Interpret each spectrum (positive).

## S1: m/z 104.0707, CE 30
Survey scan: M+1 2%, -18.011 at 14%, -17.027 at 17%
58.065(24%) = C3H8N+ loss of CH2O2,
69.034(24%) = C4H5O+ loss of H2O + NH3,
86.060(29%) = C4H8NO+ loss of H2O,
87.044(100%) = C4H7O2+ loss of NH3,
104.071(7%) = C4H10NO2+ (precursor)
Identity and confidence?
Likely gamma-Aminobutyric acid, NCCCC(=O)O (C4H9NO2, [M+H]+). Confidence 0.75. tR 7.6 min.
Chance of each structure for C4H9NO2 [M+H]+: gamma-Aminobutyric acid, NCCCC(=O)O: 0.75; other: 0.25

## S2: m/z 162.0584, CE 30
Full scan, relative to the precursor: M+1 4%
55.055(53%) = C4H7+ loss of C2H5NO2S,
70.065(5%) = C4H8N+ loss of C2H4O2S,
80.983(7%),
82.065(34%) = C5H8N+ loss of CH4O2S,
87.026(62%) = C4H7S+ loss of C2H5NO2,
98.060(100%) = C5H8NO+ loss of CH4OS,
103.058(14%) = C5H11S+ loss of CHNO2,
114.037(15%) = C5H8NS+ loss of CH4O2,
119.053(11%) = C5H11OS+ loss of HNCO,
126.091(5%)
What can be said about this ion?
Likely formula C6H11NO2S ([M+H]+, ion C6H12NO2S+). Confidence 0.76. tR 7.7 min.

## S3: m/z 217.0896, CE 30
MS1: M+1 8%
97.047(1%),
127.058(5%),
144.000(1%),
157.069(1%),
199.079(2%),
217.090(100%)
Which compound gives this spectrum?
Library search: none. Tentative formulas, best first: C10H17O3S+ (score 0.84, explains 72%). Under C10H17O3S+: fragments: 199.079 C10H15O2S+, 157.069 C8H13OS+, 127.058 C7H11S+. Mass differences fit H2O to 199.079, C2H4O2 to 157.069. tR 7.7 min.

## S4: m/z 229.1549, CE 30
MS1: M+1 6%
58.065(1%) = C3H8N+ loss of C8H13NO3,
60.081(2%) = C3H10N+ loss of C8H11NO3,
70.065(2%) = C4H8N+ loss of C7H13NO3,
124.076(1%) = C7H10NO+ loss of C4H11NO2,
142.086(7%) = C7H12NO2+ loss of C4H9NO,
143.032(1%),
170.081(1%) = C8H12NO3+ loss of C3H9N,
185.042(1%),
215.118(1%),
229.155(100%) = C11H21N2O3+ (precursor)
Which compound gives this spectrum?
Tentatively Tmap, CC(C(=O)N1CCCC1C(=O)[O-])[N+](C)(C)C (C11H21N2O3, [M]+). Class: Carboxylic acids and derivatives. Confidence 0.69. tR 7.7 min.
Chance of each structure for C11H20N2O3 [M]+: Tmap, CC(C(=O)N1CCCC1C(=O)[O-])[N+](C)(C)C: 0.69; other: 0.31

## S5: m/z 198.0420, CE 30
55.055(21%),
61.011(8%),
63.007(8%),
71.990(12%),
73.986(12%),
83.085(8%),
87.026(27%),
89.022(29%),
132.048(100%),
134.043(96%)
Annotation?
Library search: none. Formula: undetermined. Small ions: 55.055 C4H7+. The spectrum may be mixed. tR 7.7 min.

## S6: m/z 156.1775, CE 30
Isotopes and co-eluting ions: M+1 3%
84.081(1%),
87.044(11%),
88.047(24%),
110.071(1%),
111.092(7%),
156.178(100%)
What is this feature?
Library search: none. Formula: undetermined. tR 7.7 min.

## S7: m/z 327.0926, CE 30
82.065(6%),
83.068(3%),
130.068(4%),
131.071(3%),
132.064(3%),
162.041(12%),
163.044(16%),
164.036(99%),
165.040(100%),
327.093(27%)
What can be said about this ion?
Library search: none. Formula: undetermined. Mass differences fit C6H10O5 to 165.040. Small ions: 82.065 C5H8N+. tR 7.7 min.

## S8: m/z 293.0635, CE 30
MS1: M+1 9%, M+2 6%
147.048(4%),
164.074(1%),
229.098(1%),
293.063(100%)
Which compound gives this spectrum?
Ion formula C9H18KO8+; adduct and structure open. Another ion of the same compound would help confirm this. tR 7.7 min.

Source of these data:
Source: Arabidopsis thaliana
Instrument: Thermo Q Exactive HF hybrid Orbitrap
Material: plant tissue
Method: HILIC amide, positive mode
Study: Arabidopsis Nit1 knockout metabolomics
Repository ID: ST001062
